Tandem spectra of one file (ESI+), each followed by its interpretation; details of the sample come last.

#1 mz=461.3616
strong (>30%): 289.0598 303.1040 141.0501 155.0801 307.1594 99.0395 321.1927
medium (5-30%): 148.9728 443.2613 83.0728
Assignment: Tentative composition C29H49O4+. Another ion of the same compound would help confirm this. Some main peaks are unassigned, so the spectrum may be mixed. RT = 1807 s

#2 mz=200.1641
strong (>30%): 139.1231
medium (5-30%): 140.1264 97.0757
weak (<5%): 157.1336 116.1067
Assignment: Small ions: 139.1231 C8H15N2+. Formula: undetermined. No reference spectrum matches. RT = 1803 s

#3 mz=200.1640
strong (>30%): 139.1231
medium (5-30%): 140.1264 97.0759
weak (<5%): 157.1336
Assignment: Small ions: 139.1231 C8H15N2+. Formula: undetermined. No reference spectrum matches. RT = 2002 s

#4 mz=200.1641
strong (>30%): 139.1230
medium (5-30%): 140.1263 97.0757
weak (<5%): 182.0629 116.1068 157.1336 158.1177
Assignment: Tentative composition C11H22NO2+. The call may need more than this one scan. RT = 1941 s

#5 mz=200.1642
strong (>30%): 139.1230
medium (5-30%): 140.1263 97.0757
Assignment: Small ions: 139.1230 C8H15N2+. Formula: undetermined. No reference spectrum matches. RT = 1914 s

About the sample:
Instrument: LTQ Velos ETD
Run type: pooled QC
Method: LC-MS/MS lipidomics positive mode
Data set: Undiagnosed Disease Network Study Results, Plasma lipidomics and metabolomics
